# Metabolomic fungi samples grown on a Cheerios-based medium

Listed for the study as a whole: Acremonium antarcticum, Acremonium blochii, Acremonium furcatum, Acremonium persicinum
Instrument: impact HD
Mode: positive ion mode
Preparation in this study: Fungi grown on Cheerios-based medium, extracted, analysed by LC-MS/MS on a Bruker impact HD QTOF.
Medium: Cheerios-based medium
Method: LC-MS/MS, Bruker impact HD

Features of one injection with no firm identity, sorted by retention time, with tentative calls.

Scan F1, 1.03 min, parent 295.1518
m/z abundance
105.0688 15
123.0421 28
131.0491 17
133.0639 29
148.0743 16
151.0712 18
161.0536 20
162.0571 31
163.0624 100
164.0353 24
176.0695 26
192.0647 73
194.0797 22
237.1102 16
[M+H]+ of C12H18N6O3, probably Puromycin aminonucleoside, CN(C)c1ncnc2c1ncn2C1OC(CO)C(N)C1O. This scan alone may not settle the call. (p = 0.73).
Chance of each structure for C12H18N6O3 [M+H]+: Puromycin aminonucleoside, CN(C)c1ncnc2c1ncn2C1OC(CO)C(N)C1O: 0.73; CN(C)c1ncnc2c1ncn2C1OC(CO)C(O)C1N: 0.04; not listed: 0.23
Assigned peaks: m/z 105.0688 C8H9+

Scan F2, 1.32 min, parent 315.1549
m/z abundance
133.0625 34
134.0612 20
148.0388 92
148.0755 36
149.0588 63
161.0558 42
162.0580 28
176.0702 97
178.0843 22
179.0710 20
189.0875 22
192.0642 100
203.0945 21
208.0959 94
Likely calcium adduct ion: CaC14H29NO2S+. (p = 0.53)

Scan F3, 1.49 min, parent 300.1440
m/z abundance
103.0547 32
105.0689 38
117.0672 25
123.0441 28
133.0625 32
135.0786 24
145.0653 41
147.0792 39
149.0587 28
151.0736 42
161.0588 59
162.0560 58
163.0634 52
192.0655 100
Ion formula probably C14H22NO6+. (p = 0.55).
Assigned peaks: m/z 161.0588 C10H9O2+; m/z 149.0587 C9H9O2+; m/z 147.0792 C10H11O+; m/z 145.0653 C10H9O+; m/z 105.0689 C8H9+; m/z 103.0547 C8H7+

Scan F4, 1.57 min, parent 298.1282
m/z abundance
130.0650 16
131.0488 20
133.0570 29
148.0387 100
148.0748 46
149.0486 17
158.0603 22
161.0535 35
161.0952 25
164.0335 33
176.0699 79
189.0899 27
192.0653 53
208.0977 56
Ion C14H20NO6+, likely [M+H]+ of C14H19NO6; structure open. (p = 0.83).
Chance of each structure for C14H19NO6 [M+H]+: Triticone E, CCC=C1C=CC(=O)C(O)C12C(=O)N(OC)C(C)(O)C2O: 0.20; CCOC(=O)C1=C(C)NC(C)=C(C(=O)OCC)C1C(=O)O: 0.04; not listed: 0.76
Assigned peaks: m/z 208.0977 C11H14NO3+ loss of C3H6O3; m/z 192.0653 C10H10NO3+; m/z 189.0899 C12H13O2+; m/z 176.0699 C10H10NO2+; m/z 164.0335 C8H6NO3+; m/z 161.0952 C11H13O+; m/z 158.0603 C10H8NO+; m/z 148.0748 C9H10NO+; m/z 148.0387 C8H6NO2+; m/z 131.0488 C9H7O+; m/z 130.0650 C9H8N+

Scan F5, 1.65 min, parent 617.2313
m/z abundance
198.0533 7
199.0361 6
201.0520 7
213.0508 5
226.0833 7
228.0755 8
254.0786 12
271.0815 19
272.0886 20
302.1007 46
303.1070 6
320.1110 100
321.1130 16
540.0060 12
Ion C28H38N2NaO12+, likely [2M+Na]+ of C14H19NO6; structure open. This ion alone may not settle the call. (p = 0.75).
Assigned peaks: m/z 272.0886 C13H15NNaO4+; m/z 226.0833 C12H13NNaO2+; m/z 201.0520 C10H10NaO3+

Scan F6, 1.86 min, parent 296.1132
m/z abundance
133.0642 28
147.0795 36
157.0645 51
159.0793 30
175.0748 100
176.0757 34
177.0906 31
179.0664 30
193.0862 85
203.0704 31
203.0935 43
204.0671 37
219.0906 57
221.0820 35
Ion formula probably C14H18NO6+. (p = 0.76).
Assigned peaks: m/z 221.0820 C12H13O4+ loss of C2H5NO2; m/z 203.0704 C12H11O3+ loss of C2H7NO3; m/z 193.0862 C11H13O3+; m/z 177.0906 C11H13O2+; m/z 175.0748 C11H11O2+; m/z 159.0793 C11H11O+; m/z 157.0645 C11H9O+; m/z 147.0795 C10H11O+; m/z 133.0642 C9H9O+

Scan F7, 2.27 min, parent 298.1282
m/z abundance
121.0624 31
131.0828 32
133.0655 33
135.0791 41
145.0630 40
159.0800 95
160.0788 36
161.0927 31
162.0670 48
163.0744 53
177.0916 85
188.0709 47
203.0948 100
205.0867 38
Ion formula probably C14H20NO6+. (p = 0.70).
Chance of each structure for C14H19NO6 [M+H]+: Triticone E, CCC=C1C=CC(=O)C(O)C12C(=O)N(OC)C(C)(O)C2O: 0.47; not listed: 0.53
Assigned peaks: m/z 205.0867 C12H13O3+ loss of C2H7NO3; m/z 188.0709 C11H10NO2+; m/z 177.0916 C11H13O2+; m/z 163.0744 C10H11O2+; m/z 159.0800 C11H11O+; m/z 135.0791 C9H11O+; m/z 133.0655 C9H9O+

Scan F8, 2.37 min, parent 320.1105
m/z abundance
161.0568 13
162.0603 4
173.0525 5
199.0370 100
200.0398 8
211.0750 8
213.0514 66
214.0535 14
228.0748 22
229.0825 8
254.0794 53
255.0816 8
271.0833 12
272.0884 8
Ion C14H19NNaO6+, likely [M+Na]+ of C14H19NO6; structure open. (p = 0.78).
Assigned peaks: m/z 272.0884 C13H15NNaO4+ loss of CH4O2; m/z 229.0825 C12H14NaO3+ loss of C2H5NO3; m/z 213.0514 C11H10NaO3+; m/z 161.0568 C8H10NaO2+

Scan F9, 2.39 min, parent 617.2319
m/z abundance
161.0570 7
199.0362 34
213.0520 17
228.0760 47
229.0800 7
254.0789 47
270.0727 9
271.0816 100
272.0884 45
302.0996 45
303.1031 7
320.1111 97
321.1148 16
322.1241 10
Ion formula probably C28H38N2NaO12+. (p = 0.64).
Assigned peaks: m/z 272.0884 C13H15NNaO4+; m/z 270.0727 C13H13NNaO4+; m/z 228.0760 C15H11NNa+; m/z 213.0520 C11H10NaO3+; m/z 199.0362 C10H8NaO3+; m/z 161.0570 C8H10NaO2+

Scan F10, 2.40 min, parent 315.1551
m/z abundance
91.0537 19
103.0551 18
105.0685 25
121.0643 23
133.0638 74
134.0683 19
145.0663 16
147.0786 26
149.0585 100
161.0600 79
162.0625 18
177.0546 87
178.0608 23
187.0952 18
Ion formula probably C14H23N2O6+. This ion alone may not settle the call. (p = 0.64).
Assigned peaks: m/z 187.0952 C9H15O4+; m/z 161.0600 C10H9O2+; m/z 149.0585 C9H9O2+; m/z 133.0638 C9H9O+; m/z 121.0643 C8H9O+; m/z 105.0685 C8H9+; m/z 103.0551 C8H7+; m/z 91.0537 C7H7+

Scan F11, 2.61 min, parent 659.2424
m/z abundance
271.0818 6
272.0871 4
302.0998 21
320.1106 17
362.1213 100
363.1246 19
Ion formula probably C30H40N2NaO13+. (p = 0.55).
Assigned peaks: m/z 272.0871 C13H15NNaO4+

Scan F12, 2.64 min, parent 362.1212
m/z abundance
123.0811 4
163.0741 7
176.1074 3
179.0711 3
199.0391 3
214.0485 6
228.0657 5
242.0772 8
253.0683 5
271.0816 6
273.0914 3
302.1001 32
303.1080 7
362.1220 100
Ion formula probably C16H21NNaO7+. This ion alone may not settle the call. (p = 0.69).
Assigned peaks: m/z 362.1220 C16H21NNaO7+ (precursor); m/z 302.1001 C14H17NNaO5+ loss of C2H4O2; m/z 271.0816 C12H15O7+ loss of C4H6NNa; m/z 242.0772 C12H13NNaO3+; m/z 228.0657 C13H10NO3+; m/z 214.0485 C10H9NNaO3+; m/z 199.0391 C12H7O3+; m/z 179.0711 C10H11O3+; m/z 176.1074 C11H14NO+; m/z 163.0741 C10H11O2+

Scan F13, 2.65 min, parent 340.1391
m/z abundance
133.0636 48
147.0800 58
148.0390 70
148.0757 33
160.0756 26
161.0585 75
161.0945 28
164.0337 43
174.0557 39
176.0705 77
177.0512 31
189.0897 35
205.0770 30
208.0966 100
Ion formula probably C16H22NO7+. (p = 0.63).
Assigned peaks: m/z 208.0966 C11H14NO3+; m/z 189.0897 C12H13O2+; m/z 176.0705 C10H10NO2+; m/z 174.0557 C10H8NO2+; m/z 164.0337 C8H6NO3+; m/z 161.0945 C11H13O+; m/z 161.0585 C10H9O2+; m/z 160.0756 C10H10NO+; m/z 148.0757 C9H10NO+; m/z 148.0390 C8H6NO2+; m/z 147.0800 C10H11O+; m/z 133.0636 C9H9O+

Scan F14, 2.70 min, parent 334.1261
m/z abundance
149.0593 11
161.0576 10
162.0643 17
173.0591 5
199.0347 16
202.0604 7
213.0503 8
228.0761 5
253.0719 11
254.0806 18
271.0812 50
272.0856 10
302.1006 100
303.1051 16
Precursor loses CH4O to 302.1006.

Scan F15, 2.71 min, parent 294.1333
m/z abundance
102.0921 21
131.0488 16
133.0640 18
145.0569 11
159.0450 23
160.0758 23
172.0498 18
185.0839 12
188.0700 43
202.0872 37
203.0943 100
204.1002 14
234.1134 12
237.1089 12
Ion C15H20NO5+, likely [M+H]+ of C15H19NO5; structure open. (p = 0.79).
Assigned peaks: m/z 234.1134 C13H16NO3+ loss of C2H4O2; m/z 202.0872 C12H12NO2+ loss of C3H8O3; m/z 188.0700 C11H10NO2+; m/z 160.0758 C10H10NO+; m/z 159.0450 C10H7O2+; m/z 133.0640 C9H9O+; m/z 131.0488 C9H7O+; m/z 102.0921 C5H12NO+

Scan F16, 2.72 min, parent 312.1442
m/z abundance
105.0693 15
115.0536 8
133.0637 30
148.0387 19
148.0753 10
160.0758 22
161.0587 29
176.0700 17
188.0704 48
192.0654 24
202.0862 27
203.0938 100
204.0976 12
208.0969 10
Ion formula probably C15H22NO6+. This ion alone may not settle the call. (p = 0.76).
Assigned peaks: m/z 208.0969 C11H14NO3+; m/z 202.0862 C12H12NO2+; m/z 192.0654 C10H10NO3+; m/z 176.0700 C10H10NO2+; m/z 161.0587 C10H9O2+; m/z 160.0758 C10H10NO+; m/z 148.0753 C9H10NO+; m/z 148.0387 C8H6NO2+; m/z 133.0637 C9H9O+; m/z 115.0536 C9H7+; m/z 105.0693 C8H9+

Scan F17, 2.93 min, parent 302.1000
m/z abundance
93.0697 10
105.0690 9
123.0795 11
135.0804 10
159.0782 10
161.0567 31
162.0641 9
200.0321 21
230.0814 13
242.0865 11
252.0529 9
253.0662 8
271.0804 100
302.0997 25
By mass alone: 93.0697 C7H9+.

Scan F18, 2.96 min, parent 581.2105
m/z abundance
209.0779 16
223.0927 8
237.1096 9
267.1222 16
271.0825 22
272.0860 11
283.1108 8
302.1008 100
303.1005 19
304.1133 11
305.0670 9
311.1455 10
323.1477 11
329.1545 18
Ion C28H34N2NaO10+, likely [2M+Na]+ of C14H17NO5; structure open. This ion alone may not settle the call. (p = 0.77).
Assigned peaks: m/z 267.1222 C14H19O5+

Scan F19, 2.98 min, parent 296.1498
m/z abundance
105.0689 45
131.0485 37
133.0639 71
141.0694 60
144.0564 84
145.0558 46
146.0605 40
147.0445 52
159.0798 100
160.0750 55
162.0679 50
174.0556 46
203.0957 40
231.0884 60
Ion C15H22NO5+, likely [M+H]+ of C15H21NO5; structure open. (p = 0.82).
Assigned peaks: m/z 160.0750 C10H10NO+; m/z 159.0798 C11H11O+; m/z 147.0445 C9H7O2+; m/z 146.0605 C9H8NO+; m/z 141.0694 C11H9+; m/z 133.0639 C9H9O+; m/z 131.0485 C9H7O+; m/z 105.0689 C8H9+

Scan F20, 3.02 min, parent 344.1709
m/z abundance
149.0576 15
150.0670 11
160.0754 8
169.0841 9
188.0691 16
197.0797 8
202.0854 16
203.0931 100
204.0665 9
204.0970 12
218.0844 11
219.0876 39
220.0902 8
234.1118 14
Not annotated.

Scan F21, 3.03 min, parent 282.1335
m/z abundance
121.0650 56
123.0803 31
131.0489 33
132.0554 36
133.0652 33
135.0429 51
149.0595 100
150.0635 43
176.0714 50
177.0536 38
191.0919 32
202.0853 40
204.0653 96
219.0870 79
Ion C14H20NO5+, likely [M+H]+ of C14H19NO5; structure open. (p = 0.85).
Assigned peaks: m/z 204.0653 C11H10NO3+ loss of C3H10O2; m/z 202.0853 C12H12NO2+ loss of C2H8O3; m/z 191.0919 C8H15O5+ loss of C6H5N; m/z 177.0536 C10H9O3+; m/z 176.0714 C10H10NO2+; m/z 149.0595 C9H9O2+; m/z 135.0429 C8H7O2+; m/z 133.0652 C9H9O+; m/z 131.0489 C9H7O+; m/z 121.0650 C8H9O+

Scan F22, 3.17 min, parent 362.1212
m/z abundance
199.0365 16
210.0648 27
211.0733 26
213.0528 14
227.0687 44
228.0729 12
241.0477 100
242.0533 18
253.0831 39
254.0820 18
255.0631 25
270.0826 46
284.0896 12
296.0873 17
Not annotated.

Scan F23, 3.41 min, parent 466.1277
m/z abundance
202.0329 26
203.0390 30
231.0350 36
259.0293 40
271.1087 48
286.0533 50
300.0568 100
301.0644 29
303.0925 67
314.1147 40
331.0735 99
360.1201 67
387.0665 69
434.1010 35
Precursor loses CH4O to 434.1010. Formula candidates: C20H24N3O8S+ (100% of fragment height).

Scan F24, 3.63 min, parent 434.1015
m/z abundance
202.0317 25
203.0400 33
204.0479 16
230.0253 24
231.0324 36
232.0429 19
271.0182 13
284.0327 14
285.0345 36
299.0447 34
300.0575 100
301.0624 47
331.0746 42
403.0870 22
Formula candidates: C19H20N3O7S+ (95% of fragment height).

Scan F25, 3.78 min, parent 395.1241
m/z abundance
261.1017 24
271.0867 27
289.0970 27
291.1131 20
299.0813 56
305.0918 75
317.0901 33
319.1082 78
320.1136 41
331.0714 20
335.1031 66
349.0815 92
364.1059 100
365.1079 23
Ion C21H19N2O6+, likely [M+H]+ of C21H18N2O6; structure open. (p = 0.79).
Assigned peaks: m/z 349.0815 C19H13N2O5+ loss of C2H6O; m/z 335.1031 C19H15N2O4+ loss of C2H4O2; m/z 331.0714 C19H11N2O4+ loss of C2H8O2; m/z 319.1082 C19H15N2O3+ loss of C2H4O3; m/z 317.0901 C19H13N2O3+ loss of C2H6O3; m/z 305.0918 C18H13N2O3+ loss of C3H6O3; m/z 299.0813 C19H11N2O2+ loss of C2H8O4; m/z 291.1131 C18H15N2O2+; m/z 289.0970 C18H13N2O2+; m/z 271.0867 C18H11N2O+; m/z 261.1017 C17H13N2O+

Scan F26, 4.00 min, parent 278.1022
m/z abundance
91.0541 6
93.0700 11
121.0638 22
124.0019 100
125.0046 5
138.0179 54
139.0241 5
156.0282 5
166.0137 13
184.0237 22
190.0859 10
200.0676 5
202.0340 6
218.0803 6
[M+H]+ of C14H15NO5, probably MCA17-1, CC=CC=CC=CC(O)=C1C(=O)NC(CC(=O)O)C1=O. (p = 0.75).
Chance of each structure for C14H15NO5 [M+H]+: MCA17-1, CC=CC=CC=CC(O)=C1C(=O)NC(CC(=O)O)C1=O: 0.75; not listed: 0.25
Assigned peaks: m/z 218.0803 C12H12NO3+ (*C1NC(=O)C(=C(O)C=CC=CC=CC)C1=O); m/z 190.0859 C11H12NO2+ loss of C3H4O3; m/z 184.0237 C7H6NO5+ (*C(O)=C1C(=O)NC(CC(=O)O)C1=O); m/z 166.0137 C7H4NO4+; m/z 156.0282 C6H6NO4+; m/z 138.0179 C6H4NO3+; m/z 121.0638 C8H9O+; m/z 93.0700 C7H9+ (*C=CC=CC=CC); m/z 91.0541 C7H7+

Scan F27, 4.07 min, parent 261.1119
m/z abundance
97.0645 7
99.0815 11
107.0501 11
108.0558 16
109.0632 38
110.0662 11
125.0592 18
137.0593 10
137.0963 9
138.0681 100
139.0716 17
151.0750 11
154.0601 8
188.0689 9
Tentatively Cyperine, COc1cc(C)c(Oc2cc(C)cc(O)c2)c(O)c1 (C15H16O4, [M+H]+). (p = 0.69).
Chance of each structure for C15H16O4 [M+H]+: Cyperine, COc1cc(C)c(Oc2cc(C)cc(O)c2)c(O)c1: 0.69; 2-(3-hydroxy-5-methylphenoxy)-3-methoxy-5-methylphenol, COc1cc(C)cc(O)c1Oc1cc(C)cc(O)c1: 0.04; not listed: 0.27
Assigned peaks: m/z 151.0750 C9H11O2+; m/z 137.0963 C9H13O+; m/z 137.0593 C8H9O2+; m/z 125.0592 C7H9O2+; m/z 109.0632 C7H9O+; m/z 107.0501 C7H7O+; m/z 99.0815 C6H11O+; m/z 97.0645 C6H9O+

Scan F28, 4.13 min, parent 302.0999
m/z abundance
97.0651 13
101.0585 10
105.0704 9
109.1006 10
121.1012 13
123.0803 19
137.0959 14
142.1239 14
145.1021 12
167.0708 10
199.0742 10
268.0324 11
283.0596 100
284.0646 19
By mass alone: 145.1021 C11H13+, 121.1012 C9H13+, 109.1006 C8H13+, 105.0704 C8H9+.

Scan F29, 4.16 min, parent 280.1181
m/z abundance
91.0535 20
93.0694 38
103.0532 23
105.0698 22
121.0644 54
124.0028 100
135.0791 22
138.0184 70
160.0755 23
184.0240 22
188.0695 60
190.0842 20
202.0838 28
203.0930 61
Ion C14H18NO5+, likely [M+H]+ of C14H17NO5; structure open. (p = 0.80).
Chance of each structure for C14H17NO5 [M+H]+: C=C1C(O)C2(C(=O)N1OC)C(C=CC)C=CC(=O)C2O: 0.11; Curvupallide B, C=C1C2=C(C(=O)N1OC)C(O)C(O)C(C=CC=CC)O2: 0.04; not listed: 0.85
Assigned peaks: m/z 190.0842 C11H12NO2+ loss of C3H6O3; m/z 188.0695 C11H10NO2+ loss of C3H8O3; m/z 184.0240 C7H6NO5+ loss of C7H12; m/z 160.0755 C10H10NO+; m/z 138.0184 C6H4NO3+; m/z 135.0791 C9H11O+; m/z 121.0644 C8H9O+; m/z 105.0698 C8H9+; m/z 103.0532 C8H7+; m/z 93.0694 C7H9+; m/z 91.0535 C7H7+
